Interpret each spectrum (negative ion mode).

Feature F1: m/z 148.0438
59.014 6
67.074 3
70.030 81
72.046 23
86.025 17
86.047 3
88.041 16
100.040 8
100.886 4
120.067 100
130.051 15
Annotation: Ion formula C5H10NO2S-; adduct and structure open. Likely class: Carboxylic acids and derivatives. The spectrum may be mixed. tR 1102 s. Energy setting: 40.
Annotated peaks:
  100.040 = C4H6NO2- (loss of CH4S)
  88.041 = C3H6NO2- (loss of C2H4S)
  86.025 = C3H4NO2- (loss of C2H6S)
  72.046 = C3H6NO- (loss of C2H4OS)
  70.030 = C3H4NO- (loss of C2H6OS)
  59.014 = C2H3O2- (loss of C3H7NS)

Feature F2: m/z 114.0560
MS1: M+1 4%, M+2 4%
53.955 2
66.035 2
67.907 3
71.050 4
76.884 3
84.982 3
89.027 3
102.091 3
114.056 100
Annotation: Ion formula C5H8NO2-; adduct and structure open. tR 1106 s. Energy setting: 40.

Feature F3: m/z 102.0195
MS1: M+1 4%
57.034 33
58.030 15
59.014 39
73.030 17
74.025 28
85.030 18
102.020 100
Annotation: [M-H]- of C3H5NO3; best candidate, uncertain: N-formylglycine, O=CNCC(=O)O. Likely class: Carboxylic acids and derivatives. tR 1106 s. Energy setting: 40.
Ranked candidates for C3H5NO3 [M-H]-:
  N-formylglycine, O=CNCC(=O)O 70%
  something else 30%
Annotated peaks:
  102.020 = C3H4NO3- (precursor)
  74.025 = C2H4NO2- (loss of CO)
  59.014 = C2H3O2- (loss of HNCO)
  58.030 = C2H4NO- (loss of CO2)

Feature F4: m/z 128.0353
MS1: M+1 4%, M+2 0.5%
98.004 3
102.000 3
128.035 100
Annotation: Ion formula C5H6NO3-; adduct and structure open. A better scan would help confirm this. tR 1113 s. Energy setting: 40.

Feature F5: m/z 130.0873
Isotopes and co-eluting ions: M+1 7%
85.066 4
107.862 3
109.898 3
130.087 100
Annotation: Ion formula C6H12NO2-; adduct and structure open. tR 1119 s. Energy setting: 40.

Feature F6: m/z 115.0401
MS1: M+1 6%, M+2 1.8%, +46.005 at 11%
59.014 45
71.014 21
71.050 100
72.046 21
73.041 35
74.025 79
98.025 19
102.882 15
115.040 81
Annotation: Ion C5H7O3-, likely [M-H]- of C5H8O3; structure open. tR 1123 s. Energy setting: 40.

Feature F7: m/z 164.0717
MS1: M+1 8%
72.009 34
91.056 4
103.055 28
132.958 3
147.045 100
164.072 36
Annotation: Likely Phenylalanine, NC(Cc1ccccc1)C(=O)O (C9H11NO2, [M-H]-). tR 1125 s. Energy setting: 40.
Ranked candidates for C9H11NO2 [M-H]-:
  Phenylalanine, NC(Cc1ccccc1)C(=O)O 74%
  something else 26%
Annotated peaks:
  164.072 = C9H10NO2- (precursor)
  147.045 = C9H7O2- (loss of NH3)
  103.055 = C8H7- (loss of CH3NO2)
  91.056 = C7H7- (*Cc1ccccc1)
  72.009 = C2H2NO2- (loss of C7H8)

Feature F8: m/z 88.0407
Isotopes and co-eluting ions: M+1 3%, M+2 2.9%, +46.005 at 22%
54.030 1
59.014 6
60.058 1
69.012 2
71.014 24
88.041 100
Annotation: Tentatively Alanine, CC(N)C(=O)O or a related isomer (C3H7NO2, [M-H]-). Likely class: Carboxylic acids and derivatives. tR 1126 s. Energy setting: 40.
Ranked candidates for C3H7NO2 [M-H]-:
  Alanine, CC(N)C(=O)O 41%
  beta-Alanine, NCCC(=O)O 6%
  something else 53%
Annotated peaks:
  88.041 = C3H6NO2- (precursor)
  71.014 = C3H3O2- (loss of NH3)
  59.014 = C2H3O2- (loss of CH3N)

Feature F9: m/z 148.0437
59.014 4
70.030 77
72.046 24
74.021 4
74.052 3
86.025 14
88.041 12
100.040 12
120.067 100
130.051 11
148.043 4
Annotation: Ion formula C5H10NO2S-; adduct and structure open. Likely class: Carboxylic acids and derivatives. The spectrum may be mixed. tR 1126 s. Energy setting: 40.
Annotated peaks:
  148.043 = C5H10NO2S- (precursor)
  100.040 = C4H6NO2- (loss of CH4S)
  88.041 = C3H6NO2- (loss of C2H4S)
  86.025 = C3H4NO2- (loss of C2H6S)
  72.046 = C3H6NO- (loss of C2H4OS)
  70.030 = C3H4NO- (loss of C2H6OS)
  59.014 = C2H3O2- (loss of C3H7NS)

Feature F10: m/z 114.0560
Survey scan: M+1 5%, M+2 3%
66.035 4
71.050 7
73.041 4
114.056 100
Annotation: Ion C5H8NO2-, likely [M-H]- of C5H9NO2; structure open. tR 1130 s. Energy setting: 40.
Annotated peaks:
  114.056 = C5H8NO2- (precursor)
  71.050 = C4H7O- (loss of HNCO)
  66.035 = C4H4N- (loss of CH4O2)

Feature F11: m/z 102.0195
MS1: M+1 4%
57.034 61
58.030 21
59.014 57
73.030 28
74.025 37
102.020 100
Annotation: Ion formula C3H4NO3-; adduct and structure open. Likely class: Carboxylic acids and derivatives. tR 1130 s. Energy setting: 40.
Annotated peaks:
  102.020 = C3H4NO3- (precursor)
  74.025 = C2H4NO2- (loss of CO)
  59.014 = C2H3O2- (loss of HNCO)
  58.030 = C2H4NO- (loss of CO2)

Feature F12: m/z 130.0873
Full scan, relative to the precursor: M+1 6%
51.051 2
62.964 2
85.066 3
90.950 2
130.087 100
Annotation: Ion formula C6H12NO2-; adduct and structure open. tR 1132 s. Energy setting: 40.

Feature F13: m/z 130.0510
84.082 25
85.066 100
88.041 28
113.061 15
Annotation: Ion formula probably C5H8NO3-. The spectrum may be mixed. tR 1132 s. Energy setting: 40.

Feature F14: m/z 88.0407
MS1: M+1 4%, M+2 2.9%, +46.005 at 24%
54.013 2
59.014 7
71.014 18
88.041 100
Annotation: Ion formula probably C3H6NO2-. tR 1139 s. Energy setting: 40.
Annotated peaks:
  88.041 = C3H6NO2- (precursor)
  71.014 = C3H3O2- (loss of NH3)
  59.014 = C2H3O2- (loss of CH3N)

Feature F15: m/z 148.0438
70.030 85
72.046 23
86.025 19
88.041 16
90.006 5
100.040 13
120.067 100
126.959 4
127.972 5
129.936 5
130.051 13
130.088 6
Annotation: Ion formula C5H10NO2S-; adduct and structure open. Likely class: Carboxylic acids and derivatives. The spectrum may be mixed. tR 1139 s. Energy setting: 40.
Annotated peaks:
  100.040 = C4H6NO2- (loss of CH4S)
  88.041 = C3H6NO2- (loss of C2H4S)
  86.025 = C3H4NO2- (loss of C2H6S)
  72.046 = C3H6NO- (loss of C2H4OS)
  70.030 = C3H4NO- (loss of C2H6OS)

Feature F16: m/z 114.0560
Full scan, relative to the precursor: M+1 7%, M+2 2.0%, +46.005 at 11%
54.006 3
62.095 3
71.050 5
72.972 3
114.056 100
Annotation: Ion C5H8NO2-, likely [M-H]- of C5H9NO2; structure open. tR 1142 s. Energy setting: 40.

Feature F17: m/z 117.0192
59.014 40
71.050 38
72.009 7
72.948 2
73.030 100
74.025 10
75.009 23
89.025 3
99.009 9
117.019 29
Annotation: [M-H]- of C4H6O4; best candidate, uncertain: Succinic acid, O=C(O)CCC(=O)O. The spectrum may be mixed. tR 1147 s. Energy setting: 40.
Ranked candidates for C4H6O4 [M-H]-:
  Succinic acid, O=C(O)CCC(=O)O 56%
  something else 44%
Annotated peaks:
  117.019 = C4H5O4- (precursor)
  99.009 = C4H3O3- (loss of H2O)
  75.009 = C2H3O3- (loss of C2H2O)
  73.030 = C3H5O2- (loss of CO2)
  59.014 = C2H3O2- (loss of C2H2O2)

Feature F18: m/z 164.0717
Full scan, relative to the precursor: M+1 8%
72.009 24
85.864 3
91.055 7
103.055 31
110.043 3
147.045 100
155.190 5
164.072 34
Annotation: Likely Phenylalanine, NC(Cc1ccccc1)C(=O)O (C9H11NO2, [M-H]-). Likely class: Carboxylic acids and derivatives. tR 1149 s. Energy setting: 40.
Ranked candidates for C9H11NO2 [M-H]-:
  Phenylalanine, NC(Cc1ccccc1)C(=O)O 74%
  something else 26%
Annotated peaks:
  164.072 = C9H10NO2- (precursor)
  147.045 = C9H7O2- (loss of NH3)
  103.055 = C8H7- (loss of CH3NO2)
  91.055 = C7H7- (*Cc1ccccc1)
  72.009 = C2H2NO2- (loss of C7H8)

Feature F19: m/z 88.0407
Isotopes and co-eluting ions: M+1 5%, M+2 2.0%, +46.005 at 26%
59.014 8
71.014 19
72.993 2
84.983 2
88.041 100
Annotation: Ion formula probably C3H6NO2-. tR 1151 s. Energy setting: 40.
Ranked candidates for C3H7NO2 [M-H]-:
  Alanine, CC(N)C(=O)O 10%
  something else 90%
Annotated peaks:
  88.041 = C3H6NO2- (precursor)
  71.014 = C3H3O2- (loss of NH3)
  59.014 = C2H3O2- (loss of CH3N)

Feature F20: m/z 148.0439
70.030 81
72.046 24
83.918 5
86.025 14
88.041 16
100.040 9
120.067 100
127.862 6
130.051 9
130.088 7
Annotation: Ion formula C5H10NO2S-; adduct and structure open. Likely class: Carboxylic acids and derivatives. The spectrum may be mixed. tR 1151 s. Energy setting: 40.
Annotated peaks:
  100.040 = C4H6NO2- (loss of CH4S)
  88.041 = C3H6NO2- (loss of C2H4S)
  86.025 = C3H4NO2- (loss of C2H6S)
  72.046 = C3H6NO- (loss of C2H4OS)
  70.030 = C3H4NO- (loss of C2H6OS)

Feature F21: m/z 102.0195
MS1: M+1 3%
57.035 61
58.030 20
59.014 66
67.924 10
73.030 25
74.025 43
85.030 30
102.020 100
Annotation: [M-H]- of C3H5NO3; best candidate, uncertain: N-formylglycine, O=CNCC(=O)O. tR 1154 s. Energy setting: 40.
Ranked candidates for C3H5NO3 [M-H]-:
  N-formylglycine, O=CNCC(=O)O 70%
  something else 30%
Annotated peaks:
  102.020 = C3H4NO3- (precursor)
  74.025 = C2H4NO2- (loss of CO)
  59.014 = C2H3O2- (loss of HNCO)
  58.030 = C2H4NO- (loss of CO2)

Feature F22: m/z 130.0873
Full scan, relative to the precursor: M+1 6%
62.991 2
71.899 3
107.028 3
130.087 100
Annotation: Ion formula C6H12NO2-; adduct and structure open. tR 1156 s. Energy setting: 40.

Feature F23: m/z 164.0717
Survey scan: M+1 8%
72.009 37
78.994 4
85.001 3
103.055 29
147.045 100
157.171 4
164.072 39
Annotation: Likely Phenylalanine, NC(Cc1ccccc1)C(=O)O (C9H11NO2, [M-H]-). Likely class: Carboxylic acids and derivatives. tR 1161 s. Energy setting: 40.
Ranked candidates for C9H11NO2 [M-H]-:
  Phenylalanine, NC(Cc1ccccc1)C(=O)O 74%
  something else 26%
Annotated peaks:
  164.072 = C9H10NO2- (precursor)
  147.045 = C9H7O2- (loss of NH3)
  103.055 = C8H7- (loss of CH3NO2)
  72.009 = C2H2NO2- (loss of C7H8)

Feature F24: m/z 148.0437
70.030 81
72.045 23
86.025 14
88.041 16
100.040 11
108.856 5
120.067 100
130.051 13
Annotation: Ion formula C5H10NO2S-; adduct and structure open. Likely class: Carboxylic acids and derivatives. The spectrum may be mixed. tR 1163 s. Energy setting: 40.
Annotated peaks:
  100.040 = C4H6NO2- (loss of CH4S)
  88.041 = C3H6NO2- (loss of C2H4S)
  86.025 = C3H4NO2- (loss of C2H6S)
  72.045 = C3H6NO- (loss of C2H4OS)
  70.030 = C3H4NO- (loss of C2H6OS)

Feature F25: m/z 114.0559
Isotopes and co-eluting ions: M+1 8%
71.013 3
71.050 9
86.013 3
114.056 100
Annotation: Ion C5H8NO2-, likely [M-H]- of C5H9NO2; structure open. tR 1166 s. Energy setting: 40.
Annotated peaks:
  114.056 = C5H8NO2- (precursor)
  71.050 = C4H7O- (loss of HNCO)
  71.013 = C3H3O2- (loss of C2H5N)

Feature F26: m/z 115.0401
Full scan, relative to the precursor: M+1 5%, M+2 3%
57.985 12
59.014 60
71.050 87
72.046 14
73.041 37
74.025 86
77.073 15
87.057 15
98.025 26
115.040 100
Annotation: Ion C5H7O3-, likely [M-H]- of C5H8O3; structure open. tR 1171 s. Energy setting: 40.

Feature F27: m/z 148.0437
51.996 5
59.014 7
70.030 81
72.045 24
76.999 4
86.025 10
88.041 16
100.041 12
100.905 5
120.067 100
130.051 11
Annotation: Ion formula C5H10NO2S-; adduct and structure open. Likely class: Carboxylic acids and derivatives. The spectrum may be mixed. tR 1175 s. Energy setting: 40.
Annotated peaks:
  100.041 = C4H6NO2- (loss of CH4S)
  88.041 = C3H6NO2- (loss of C2H4S)
  86.025 = C3H4NO2- (loss of C2H6S)
  72.045 = C3H6NO- (loss of C2H4OS)
  70.030 = C3H4NO- (loss of C2H6OS)
  59.014 = C2H3O2- (loss of C3H7NS)

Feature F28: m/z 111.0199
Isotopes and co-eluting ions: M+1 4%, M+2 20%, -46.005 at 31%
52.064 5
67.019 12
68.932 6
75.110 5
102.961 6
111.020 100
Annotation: Ion formula C4H3N2O2-; adduct and structure open. tR 1178 s. Energy setting: 40.

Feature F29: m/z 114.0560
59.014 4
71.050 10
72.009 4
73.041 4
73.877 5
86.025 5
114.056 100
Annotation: Ion C5H8NO2-, likely [M-H]- of C5H9NO2; structure open. tR 1179 s. Energy setting: 40.
Ranked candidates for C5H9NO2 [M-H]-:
  Proline, O=C(O)C1CCCN1 5%
  3-methyl-2-oxobutanamide, CC(C)C(=O)C(N)=O 3%
  CC1(C)C(=O)NC1O (in silico) 3%
  something else 89%
Annotated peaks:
  114.056 = C5H8NO2- (precursor)
  86.025 = C3H4NO2- (loss of C2H4)
  72.009 = C2H2NO2- (loss of C3H6)
  71.050 = C4H7O- (loss of HNCO)
  59.014 = C2H3O2- (loss of C3H5N)

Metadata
Organism: Mus musculus
Instrument: Thermo Q Exactive Orbitrap
Extract: 80% methanol
Material: T cells
Sample: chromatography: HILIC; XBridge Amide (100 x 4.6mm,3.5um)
